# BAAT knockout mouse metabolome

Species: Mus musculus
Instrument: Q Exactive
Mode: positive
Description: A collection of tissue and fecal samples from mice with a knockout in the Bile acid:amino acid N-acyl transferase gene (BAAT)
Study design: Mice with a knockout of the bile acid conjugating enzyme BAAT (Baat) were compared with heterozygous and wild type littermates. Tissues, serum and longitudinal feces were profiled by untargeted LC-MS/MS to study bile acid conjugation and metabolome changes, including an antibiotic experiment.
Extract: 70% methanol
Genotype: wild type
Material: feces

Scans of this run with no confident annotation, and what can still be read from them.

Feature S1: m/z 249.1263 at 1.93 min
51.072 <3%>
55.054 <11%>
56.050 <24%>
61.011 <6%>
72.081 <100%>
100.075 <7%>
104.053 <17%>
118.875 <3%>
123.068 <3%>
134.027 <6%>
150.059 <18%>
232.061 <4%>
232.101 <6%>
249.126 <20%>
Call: Likely CSCCC(NC(=O)C(N)C(C)C)C(=O)O or a close isomer (C10H20N2O3S, [M+H]+). Class: Carboxylic acids and derivatives. Estimated probability 0.76.
Chance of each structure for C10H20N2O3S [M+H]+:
- 0.76 CSCCC(NC(=O)C(N)C(C)C)C(=O)O
- 0.24 other
Peak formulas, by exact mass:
- 55.054: C4H7+ loss of C6H14N2O3S
- 56.050: C3H6N+ loss of C7H15NO3S
- 61.011: C2H5S+ loss of C8H16N2O3
- 72.081: C4H10N+ loss of C6H11NO3S
- 100.075: C5H10NO+ loss of C5H11NO2S
- 104.053: C4H10NS+ loss of C6H11NO3
- 134.027: C4H8NO2S+ loss of C6H13NO
- 150.059: C5H12NO2S+ loss of C5H9NO
- 232.101: C10H18NO3S+ loss of NH3
- 249.126: precursor

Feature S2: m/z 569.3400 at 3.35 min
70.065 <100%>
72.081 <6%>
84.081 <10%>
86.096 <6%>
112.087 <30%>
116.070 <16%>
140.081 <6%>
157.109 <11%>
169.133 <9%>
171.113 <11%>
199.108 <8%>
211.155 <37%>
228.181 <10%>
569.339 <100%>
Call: C25H45N8O7+; most likely C25H44N8O7 as [M+H]+. No structure assigned. Estimated probability 0.74.
Peak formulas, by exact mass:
- 70.065: C4H8N+
- 72.081: C4H10N+
- 84.081: C5H10N+
- 86.096: C5H12N+
- 112.087: C5H10N3+
- 116.070: C5H10NO2+
- 140.081: C6H10N3O+
- 157.109: C6H13N4O+
- 169.133: C9H17N2O+
- 171.113: C8H15N2O2+
- 199.108: C9H15N2O3+
- 211.155: C10H19N4O+
- 228.181: C10H22N5O+
- 569.339: precursor

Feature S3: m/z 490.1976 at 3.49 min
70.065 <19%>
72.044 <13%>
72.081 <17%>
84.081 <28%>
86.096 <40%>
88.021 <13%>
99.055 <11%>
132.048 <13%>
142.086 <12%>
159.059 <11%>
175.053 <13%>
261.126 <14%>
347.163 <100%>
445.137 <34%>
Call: By mass alone: 142.086 C7H12NO2+, 99.055 C4H7N2O+, 86.096 C5H12N+, 84.081 C5H10N+, 72.081 C4H10N+, 72.044 C3H6NO+, 70.065 C4H8N+. Commonly read as 86.096 (leucine or isoleucine immonium), 84.081 (lysine or pipecolate immonium), 70.065 (proline immonium), though other structures fit.

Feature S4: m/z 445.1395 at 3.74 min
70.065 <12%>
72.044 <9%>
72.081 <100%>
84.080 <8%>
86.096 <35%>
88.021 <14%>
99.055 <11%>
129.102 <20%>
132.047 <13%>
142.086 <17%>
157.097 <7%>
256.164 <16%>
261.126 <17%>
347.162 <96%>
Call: C15H30N2O9PS+; most likely C15H29N2O9PS as [M+H]+. No structure assigned. Estimated probability 0.80.
Chance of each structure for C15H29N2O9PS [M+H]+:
- 0.12 CC(O)CC(=O)SCCNC(=O)CCNC(=O)C(O)C(C)(C)COP(=O)(O)O (in silico)
- 0.88 other
Peak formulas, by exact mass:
- 70.065: C4H8N+
- 72.044: C3H6NO+
- 72.081: C4H10N+
- 84.080: C5H10N+
- 86.096: C5H12N+
- 88.021: C3H6NS+
- 99.055: C4H7N2O+
- 129.102: C6H13N2O+
- 132.047: C5H10NOS+
- 142.086: C7H12NO2+
- 157.097: C7H13N2O2+
- 261.126: C11H21N2O3S+ loss of C4H9O6P
- 347.162: C15H27N2O5S+ loss of H3PO4

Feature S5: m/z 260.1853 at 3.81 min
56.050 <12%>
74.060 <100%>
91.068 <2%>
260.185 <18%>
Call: Ion formula probably C13H26NO4+. Estimated probability 0.63.
Peak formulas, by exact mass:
- 56.050: C3H6N+
- 74.060: C3H8NO+ loss of C10H18O3
- 260.185: precursor

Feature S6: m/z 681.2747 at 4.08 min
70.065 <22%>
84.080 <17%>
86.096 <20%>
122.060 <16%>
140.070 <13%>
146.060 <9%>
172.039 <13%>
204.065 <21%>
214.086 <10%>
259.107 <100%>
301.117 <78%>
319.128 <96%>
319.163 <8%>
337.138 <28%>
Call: Candidate ion formulas, none certain: C34H41N4O11+ (97% of fragment height). By mass alone: 140.070 C7H10NO2+, 122.060 C7H8NO+, 86.096 C5H12N+, 84.080 C5H10N+, 70.065 C4H8N+. Commonly read as 86.096 (leucine or isoleucine immonium), 84.080 (lysine or pipecolate immonium), 70.065 (proline immonium), though other structures fit.

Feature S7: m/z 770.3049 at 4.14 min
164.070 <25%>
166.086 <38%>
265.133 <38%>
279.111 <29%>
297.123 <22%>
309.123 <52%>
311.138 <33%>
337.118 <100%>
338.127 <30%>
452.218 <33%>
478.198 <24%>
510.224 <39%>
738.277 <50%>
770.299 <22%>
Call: Ion formula probably C37H48N5O11S+. Estimated probability 0.59.
Peak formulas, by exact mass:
- 164.070: C9H10NO2+
- 166.086: C9H12NO2+
- 279.111: C9H19N4O4S+
- 738.277: C36H44N5O10S+ loss of CH4O
- 770.299: precursor

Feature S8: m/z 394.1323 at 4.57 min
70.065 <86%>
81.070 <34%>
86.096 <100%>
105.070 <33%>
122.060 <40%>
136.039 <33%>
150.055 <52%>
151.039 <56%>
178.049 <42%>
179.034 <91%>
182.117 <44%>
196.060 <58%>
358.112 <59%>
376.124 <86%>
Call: Ion formula probably C15H24NO11+. A better scan would help confirm this. Estimated probability 0.77.
Chance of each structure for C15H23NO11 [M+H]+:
- 0.11 CC(=O)NC1C(O)CC(O)(C(=O)O)OC1C(OC(C)=O)C(O)COC(C)=O
- 0.89 other
Peak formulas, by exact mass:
- 70.065: C4H8N+
- 81.070: C6H9+
- 86.096: C5H12N+
- 105.070: C8H9+
- 122.060: C7H8NO+
- 136.039: C7H6NO2+
- 150.055: C8H8NO2+
- 151.039: C8H7O3+
- 178.049: C9H8NO3+
- 179.034: C9H7O4+
- 182.117: C10H16NO2+
- 196.060: C9H10NO4+ loss of C6H14O7
- 358.112: C15H20NO9+ loss of 2 H2O
- 376.124: C15H22NO10+ loss of H2O

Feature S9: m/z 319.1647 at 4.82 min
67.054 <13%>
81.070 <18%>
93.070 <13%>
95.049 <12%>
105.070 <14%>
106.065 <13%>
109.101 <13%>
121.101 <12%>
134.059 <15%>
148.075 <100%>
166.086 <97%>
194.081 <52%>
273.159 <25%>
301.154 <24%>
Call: C17H23N2O4+; most likely C17H22N2O4 as [M+H]+. No structure assigned. Class: Carboxylic acids and derivatives. A better scan would help confirm this. Estimated probability 0.89.
Peak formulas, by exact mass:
- 67.054: C5H7+
- 81.070: C6H9+
- 93.070: C7H9+
- 95.049: C6H7O+
- 105.070: C8H9+
- 106.065: C7H8N+
- 109.101: C8H13+
- 121.101: C9H13+ loss of C8H10N2O4
- 134.059: C8H8NO+ loss of C9H15NO3
- 148.075: C9H10NO+ loss of C8H13NO3
- 166.086: C9H12NO2+ loss of C8H11NO2
- 194.081: C10H12NO3+ loss of C7H11NO
- 273.159: C16H21N2O2+ loss of CH2O2
- 301.154: C17H21N2O3+ loss of H2O

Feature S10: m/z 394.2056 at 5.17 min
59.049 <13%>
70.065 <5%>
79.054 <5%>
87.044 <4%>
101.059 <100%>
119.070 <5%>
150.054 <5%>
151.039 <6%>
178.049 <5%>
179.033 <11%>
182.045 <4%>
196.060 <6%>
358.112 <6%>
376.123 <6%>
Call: Candidate ion formulas, none certain: C17H32NO9+ (84% of fragment height). If right, neutral C17H28O9, [M+NH4]+. If C17H32NO9+: fragment formulas: 196.060 C9H10NO4+, 182.045 C8H8NO4+, 179.033 C9H7O4+, 178.049 C9H8NO3+, 151.039 C8H7O3+, 150.054 C8H8NO2+, 119.070 C5H11O3+, 101.059 C5H9O2+, 87.044 C4H7O2+, 79.054 C6H7+, 59.049 C3H7O+.

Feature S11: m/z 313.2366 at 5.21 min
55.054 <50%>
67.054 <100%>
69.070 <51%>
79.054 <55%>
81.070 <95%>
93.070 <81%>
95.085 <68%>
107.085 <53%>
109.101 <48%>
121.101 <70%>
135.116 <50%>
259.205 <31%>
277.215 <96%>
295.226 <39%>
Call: Tentatively the lipid FA 18:1;O3 (C18H34O5, [M+H-H2O]+). Estimated probability 0.50.
Peak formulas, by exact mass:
- 55.054: C4H7+
- 67.054: C5H7+
- 69.070: C5H9+
- 79.054: C6H7+
- 81.070: C6H9+
- 93.070: C7H9+
- 95.085: C7H11+
- 107.085: C8H11+
- 109.101: C8H13+
- 121.101: C9H13+ loss of C9H20O4
- 135.116: C10H15+ loss of C8H18O4
- 259.205: C18H27O+ loss of 3 H2O
- 277.215: C18H29O2+ loss of 2 H2O
- 295.226: C18H31O3+ loss of H2O

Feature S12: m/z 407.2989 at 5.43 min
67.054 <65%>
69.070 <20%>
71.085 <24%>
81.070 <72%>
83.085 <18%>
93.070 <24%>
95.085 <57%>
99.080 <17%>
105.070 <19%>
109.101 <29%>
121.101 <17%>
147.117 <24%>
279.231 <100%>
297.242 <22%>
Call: C21H43O7+; most likely C21H42O7 as [M+H]+. No structure assigned. Estimated probability 0.74.
Peak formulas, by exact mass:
- 67.054: C5H7+
- 69.070: C5H9+
- 71.085: C5H11+
- 81.070: C6H9+
- 83.085: C6H11+
- 93.070: C7H9+
- 95.085: C7H11+
- 99.080: C6H11O+
- 105.070: C8H9+
- 109.101: C8H13+
- 121.101: C9H13+
- 147.117: C11H15+
- 279.231: C18H31O2+ loss of C3H12O5
- 297.242: C18H33O3+ loss of C3H10O4

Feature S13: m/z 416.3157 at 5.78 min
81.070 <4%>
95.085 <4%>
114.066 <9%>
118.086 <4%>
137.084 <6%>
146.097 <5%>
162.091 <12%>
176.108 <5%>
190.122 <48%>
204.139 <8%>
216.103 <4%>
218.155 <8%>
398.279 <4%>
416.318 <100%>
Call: Candidate ion formulas, none certain: C26H42NO3+ (58% of fragment height). If C26H42NO3+: main product ions: 190.122 C12H16NO+, 162.091 C10H12NO+, 146.097 C10H12N+, 118.086 C5H12NO2+, 95.085 C7H11+, 81.070 C6H9+.

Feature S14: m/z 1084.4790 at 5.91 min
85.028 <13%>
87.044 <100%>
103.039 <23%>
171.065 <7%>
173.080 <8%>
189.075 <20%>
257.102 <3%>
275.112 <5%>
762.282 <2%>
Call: By mass alone: 173.080 C8H13O4+, 171.065 C8H11O4+, 103.039 C4H7O3+, 87.044 C4H7O2+, 85.028 C4H5O2+.

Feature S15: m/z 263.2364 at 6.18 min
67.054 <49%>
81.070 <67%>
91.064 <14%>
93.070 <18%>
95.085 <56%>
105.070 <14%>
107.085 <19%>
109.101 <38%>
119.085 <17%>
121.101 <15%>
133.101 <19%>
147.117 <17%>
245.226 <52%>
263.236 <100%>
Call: Composition C18H31O+; not identified further. Class: Fatty Acyls. Estimated probability 1.00.
Peak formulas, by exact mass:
- 67.054: C5H7+ loss of C13H24O
- 81.070: C6H9+ loss of C12H22O
- 93.070: C7H9+ loss of C11H22O
- 95.085: C7H11+ loss of C11H20O
- 105.070: C8H9+ loss of C10H22O
- 107.085: C8H11+ loss of C10H20O
- 109.101: C8H13+ loss of C10H18O
- 119.085: C9H11+ loss of C9H20O
- 121.101: C9H13+ loss of C9H18O
- 133.101: C10H13+ loss of C8H18O
- 147.117: C11H15+ loss of C7H16O
- 245.226: C18H29+ loss of H2O
- 263.236: precursor

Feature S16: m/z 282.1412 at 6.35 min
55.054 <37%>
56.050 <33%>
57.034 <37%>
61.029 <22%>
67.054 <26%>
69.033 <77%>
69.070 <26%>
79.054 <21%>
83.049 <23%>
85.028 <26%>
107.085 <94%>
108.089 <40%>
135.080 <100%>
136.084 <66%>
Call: Composition C15H21O5+; not identified further. The selected precursor is its M+1 isotope peak. Estimated probability 0.93.

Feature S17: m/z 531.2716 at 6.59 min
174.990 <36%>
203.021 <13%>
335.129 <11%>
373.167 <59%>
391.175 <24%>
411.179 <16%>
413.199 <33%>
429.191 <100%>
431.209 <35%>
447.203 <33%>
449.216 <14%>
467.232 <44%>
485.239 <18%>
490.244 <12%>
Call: Not annotated.

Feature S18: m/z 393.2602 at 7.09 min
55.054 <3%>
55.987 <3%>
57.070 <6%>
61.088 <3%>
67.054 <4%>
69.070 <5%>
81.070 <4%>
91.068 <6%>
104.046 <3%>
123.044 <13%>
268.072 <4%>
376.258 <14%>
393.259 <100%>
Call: Tentatively the lipid MG 18:2;O (C21H38O5, [M+Na]+). Another ion of the same compound would help confirm this. Estimated probability 0.64.
Peak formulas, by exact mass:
- 55.054: C4H7+
- 57.070: C4H9+
- 67.054: C5H7+
- 69.070: C5H9+
- 81.070: C6H9+
- 123.044: C7H7O2+
- 393.259: precursor

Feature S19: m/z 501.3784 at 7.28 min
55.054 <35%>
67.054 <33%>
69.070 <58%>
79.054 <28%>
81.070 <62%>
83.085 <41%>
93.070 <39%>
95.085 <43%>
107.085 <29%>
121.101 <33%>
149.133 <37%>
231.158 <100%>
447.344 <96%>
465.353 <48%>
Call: C28H53O7+; most likely C28H52O7 as [M+H]+. No structure assigned. Estimated probability 0.84.
Peak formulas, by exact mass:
- 55.054: C4H7+
- 67.054: C5H7+
- 69.070: C5H9+
- 79.054: C6H7+
- 81.070: C6H9+
- 83.085: C6H11+
- 93.070: C7H9+
- 95.085: C7H11+
- 107.085: C8H11+
- 121.101: C9H13+
- 149.133: C11H17+
- 231.158: C12H23O4+

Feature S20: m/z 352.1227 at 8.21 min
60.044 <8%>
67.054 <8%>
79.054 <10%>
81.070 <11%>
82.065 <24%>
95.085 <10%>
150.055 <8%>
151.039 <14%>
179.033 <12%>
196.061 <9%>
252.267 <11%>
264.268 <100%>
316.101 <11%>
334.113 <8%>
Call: Ion formula probably C13H22NO10+. Some main peaks are unassigned, so the spectrum may be mixed.

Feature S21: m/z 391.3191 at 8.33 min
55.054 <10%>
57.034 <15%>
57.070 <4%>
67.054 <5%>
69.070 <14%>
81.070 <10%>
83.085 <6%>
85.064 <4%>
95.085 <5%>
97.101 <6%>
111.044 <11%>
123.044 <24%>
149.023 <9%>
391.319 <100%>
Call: C25H43O3+; most likely C25H42O3 as [M+H]+. No structure assigned. Estimated probability 0.78.
Chance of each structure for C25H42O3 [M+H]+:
- 0.15 CCC(=O)CCCCCCCCCCCCCCCCc1cc(O)cc(O)c1 (in silico)
- 0.06 1-(3,5-dihydroxyphenyl)nonadecan-1-one, CCCCCCCCCCCCCCCCCCC(=O)c1cc(O)cc(O)c1
- 0.79 other
Peak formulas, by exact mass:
- 55.054: C4H7+
- 57.034: C3H5O+
- 57.070: C4H9+
- 67.054: C5H7+
- 69.070: C5H9+
- 81.070: C6H9+
- 83.085: C6H11+
- 85.064: C5H9O+
- 95.085: C7H11+
- 97.101: C7H13+
- 111.044: C6H7O2+
- 123.044: C7H7O2+
- 391.319: precursor

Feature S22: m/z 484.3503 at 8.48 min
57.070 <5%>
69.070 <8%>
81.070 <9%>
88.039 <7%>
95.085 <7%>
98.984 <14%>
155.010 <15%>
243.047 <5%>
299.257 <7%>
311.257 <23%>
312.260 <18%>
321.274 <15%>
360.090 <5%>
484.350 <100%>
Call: By mass alone: 95.085 C7H11+, 88.039 C3H6NO2+, 81.070 C6H9+, 69.070 C5H9+, 57.070 C4H9+.

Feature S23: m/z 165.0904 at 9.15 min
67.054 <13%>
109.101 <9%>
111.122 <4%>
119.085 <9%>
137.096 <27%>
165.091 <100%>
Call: C10H13O2+; most likely C10H12O2 as [M+H]+. No structure assigned. Estimated probability 0.84.
Chance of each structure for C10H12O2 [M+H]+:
- 0.30 CC1=C2CCC(C)C=C2OC1=O
- 0.09 CC1=C(C2CC2C=O)CCC1=O
- 0.05 3a-methyl-3,5,6,7-tetrahydroindene-2,4-dione, CC12CC(=O)C=C1CCCC2=O
- 0.56 other
Peak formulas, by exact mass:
- 67.054: C5H7+ loss of C5H6O2
- 109.101: C8H13+ loss of C2O2
- 119.085: C9H11+ loss of CH2O2
- 137.096: C9H13O+ loss of CO
- 165.091: precursor
